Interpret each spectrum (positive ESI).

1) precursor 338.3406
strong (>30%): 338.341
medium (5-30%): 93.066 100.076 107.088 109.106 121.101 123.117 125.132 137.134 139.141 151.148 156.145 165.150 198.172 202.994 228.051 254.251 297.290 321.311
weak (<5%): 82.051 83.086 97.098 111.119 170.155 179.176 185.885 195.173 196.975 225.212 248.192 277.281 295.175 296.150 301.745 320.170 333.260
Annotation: Ion formula C22H44NO+; adduct and structure open. A better scan would help confirm this. It comes off at 8.3 min.

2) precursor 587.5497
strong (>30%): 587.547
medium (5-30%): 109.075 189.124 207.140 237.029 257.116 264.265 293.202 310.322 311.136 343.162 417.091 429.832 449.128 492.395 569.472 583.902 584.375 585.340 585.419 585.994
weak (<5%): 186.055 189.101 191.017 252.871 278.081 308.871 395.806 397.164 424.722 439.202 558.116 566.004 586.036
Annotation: Tentative composition C36H72N2NaO2+. This ion alone may not settle the call. It comes off at 8.7 min.

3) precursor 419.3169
strong (>30%): 177.055 [C10H9O3+] 195.065 [C10H11O4+]
medium (5-30%): 80.947 85.102 [C6H13+] 145.029 [C9H5O2+] 146.038 149.059 [C9H9O2+] 177.105 178.055 184.886 196.071 221.064 222.912 372.243 417.198 419.316 [C26H43O4+ precursor]
weak (<5%): 82.945 135.043 136.998 145.111 181.048 200.976
Annotation: Tentatively Diisononyl phthalate, CC(C)CCCCCCOC(=O)c1ccccc1C(=O)OCCCCCCC(C)C or a related isomer (C26H42O4, [M+H]+). Class: Benzene and substituted derivatives. A better scan would help confirm this. It comes off at 8.6 min.
Ranked candidates for C26H42O4 [M+H]+: Diisononyl phthalate, CC(C)CCCCCCOC(=O)c1ccccc1C(=O)OCCCCCCC(C)C (39%); Bis(3,5,5-trimethylhexyl) phthalate, CC(CCOC(=O)c1ccccc1C(=O)OCCC(C)CC(C)(C)C)CC(C)(C)C (6%); Di(2,6-dimethyl-4-heptyl) phthalate, CC(C)CC(CC(C)C)OC(=O)c1ccccc1C(=O)OC(CC(C)C)CC(C)C (3%); bis(4,6-dimethylheptyl) benzene-1,2-dicarboxylate, CC(C)CC(C)CCCOC(=O)c1ccccc1C(=O)OCCCC(C)CC(C)C (3%); not listed (49%)

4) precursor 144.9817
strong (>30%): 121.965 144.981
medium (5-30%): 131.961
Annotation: Reads as inorganic or metal-containing ion. It comes off at 8.7 min.

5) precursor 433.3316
strong (>30%): 163.039 [C9H7O3+] 181.050 [C9H9O4+]
medium (5-30%): 85.101 [C6H13+] 135.042 145.027 164.042 180.043 184.886 184.989 203.047 208.042 215.028 226.949 302.826 304.115 320.869 373.157 385.689 413.371 414.302 433.333 [C27H45O4+ precursor]
weak (<5%): 121.029 [C7H5O2+] 169.032 195.051 220.209 293.070 295.011 347.247 395.361 414.130 431.346
Annotation: Likely formula C27H44O4 ([M+H]+, ion C27H45O4+). A better scan would help confirm this. It comes off at 8.6 min.
Ranked candidates for C27H44O4 [M+H]+: octadecyl (E)-3-(3,4-dihydroxyphenyl)prop-2-enoate, CCCCCCCCCCCCCCCCCCOC(=O)C=Cc1ccc(O)c(O)c1 (18%); 6-methylheptadecyl 3-(3,4-dihydroxyphenyl)prop-2-enoate, CCCCCCCCCCCC(C)CCCCCOC(=O)C=Cc1ccc(O)c(O)c1 (4%); not listed (78%)

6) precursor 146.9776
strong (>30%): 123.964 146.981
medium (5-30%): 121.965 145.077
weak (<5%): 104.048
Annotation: Reads as inorganic or metal-containing ion. It comes off at 8.7 min.

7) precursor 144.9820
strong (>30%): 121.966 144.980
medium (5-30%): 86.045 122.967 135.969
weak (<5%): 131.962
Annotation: Reads as inorganic or metal-containing ion. It comes off at 8.4 min.

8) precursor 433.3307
strong (>30%): 163.040 [C9H7O3+] 181.049 [C9H9O4+]
medium (5-30%): 135.045 [C8H7O2+] 145.029 [C9H5O2+] 164.036 181.025 181.088 182.054 183.055 226.950 390.093
weak (<5%): 85.103 281.964
Annotation: Tentative composition C27H45O4+. A better scan would help confirm this. It comes off at 8.6 min.

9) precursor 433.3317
strong (>30%): 121.028 [C7H5O2+] 181.047
medium (5-30%): 100.078 122.033 135.047 163.040 [C9H7O3+] 181.982 226.951 252.871 329.832 334.813 431.261
weak (<5%): 183.055 231.098 269.161 269.909 383.191 388.192 403.070 431.236
Annotation: Tentative composition C27H45O4+. It comes off at 8.4 min.

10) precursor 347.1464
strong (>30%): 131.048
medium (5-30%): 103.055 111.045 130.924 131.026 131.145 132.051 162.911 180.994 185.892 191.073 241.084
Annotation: Small ions: 111.045 C6H7O2+, 103.055 C8H7+. It comes off at 8.4 min.

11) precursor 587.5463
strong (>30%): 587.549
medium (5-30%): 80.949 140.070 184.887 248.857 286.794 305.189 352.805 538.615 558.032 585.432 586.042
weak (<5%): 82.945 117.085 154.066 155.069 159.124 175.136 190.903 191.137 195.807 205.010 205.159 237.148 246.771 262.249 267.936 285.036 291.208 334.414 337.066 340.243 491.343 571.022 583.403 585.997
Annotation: Tentative composition C36H72N2NaO2+. This ion alone may not settle the call. It comes off at 8.8 min.

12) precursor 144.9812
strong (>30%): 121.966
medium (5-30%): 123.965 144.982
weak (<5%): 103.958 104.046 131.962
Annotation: Reads as inorganic or metal-containing ion. It comes off at 8.4 min.

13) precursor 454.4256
strong (>30%): 270.315 [C18H40N+] 436.413 [C28H54NO2+ (H2O lost)] 454.423 [C28H56NO3+ precursor]
medium (5-30%): 121.100 [C9H13+] 131.054 138.128 [C9H16N+] 184.134 [C10H18NO2+] 185.138 271.320 289.208 352.358 [C23H46NO+] 384.968 408.419 [C27H54NO+ (CH2O2 lost)] 409.417 413.266 436.354 436.774 437.412 438.410 451.372 452.371
weak (<5%): 166.119 173.075 184.113 226.875 273.189
Annotation: Tentatively 10-(octadecylamino)-10-oxodecanoic acid, CCCCCCCCCCCCCCCCCCNC(=O)CCCCCCCCC(=O)O or a related isomer (C28H55NO3, [M+H]+). Class: Fatty Acyls. It comes off at 8.3 min.
Ranked candidates for C28H55NO3 [M+H]+: 10-(octadecylamino)-10-oxodecanoic acid, CCCCCCCCCCCCCCCCCCNC(=O)CCCCCCCCC(=O)O (64%); not listed (36%)

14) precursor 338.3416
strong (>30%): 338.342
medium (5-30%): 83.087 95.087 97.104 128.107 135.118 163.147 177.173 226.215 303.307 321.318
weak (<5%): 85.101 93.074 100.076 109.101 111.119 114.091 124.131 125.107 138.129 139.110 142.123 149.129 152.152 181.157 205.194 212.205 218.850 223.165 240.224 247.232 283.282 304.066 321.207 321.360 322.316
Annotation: Likely formula C22H43NO ([M+H]+, ion C22H44NO+). It comes off at 8.3 min.

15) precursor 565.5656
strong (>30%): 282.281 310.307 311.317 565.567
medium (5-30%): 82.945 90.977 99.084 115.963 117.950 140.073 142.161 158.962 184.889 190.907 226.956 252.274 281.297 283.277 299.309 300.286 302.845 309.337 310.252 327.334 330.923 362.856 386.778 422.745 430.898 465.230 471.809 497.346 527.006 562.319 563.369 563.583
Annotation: Tentative composition C36H73N2O2+. It comes off at 8.8 min.

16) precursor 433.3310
strong (>30%): 163.039 [C9H7O3+] 181.049 [C9H9O4+]
medium (5-30%): 135.048 164.042 180.041 182.051 433.333 [C27H45O4+ precursor]
weak (<5%): 163.000 226.956
Annotation: Tentative composition C27H45O4+. A better scan would help confirm this. It comes off at 8.6 min.

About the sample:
Source: Homo sapiens
Mass spectrometer: impact
Study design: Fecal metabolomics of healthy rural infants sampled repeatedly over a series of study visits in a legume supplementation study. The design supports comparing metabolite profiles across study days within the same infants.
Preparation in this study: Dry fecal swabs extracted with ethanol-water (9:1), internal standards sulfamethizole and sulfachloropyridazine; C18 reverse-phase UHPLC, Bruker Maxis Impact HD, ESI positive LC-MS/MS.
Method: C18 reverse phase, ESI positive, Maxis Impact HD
Material: feces
Extract: ethanol-water (9:1)
Time: day 24
Clinical group: healthy
Project: Malawi Legume Study
Tags: Stool, metabolomics
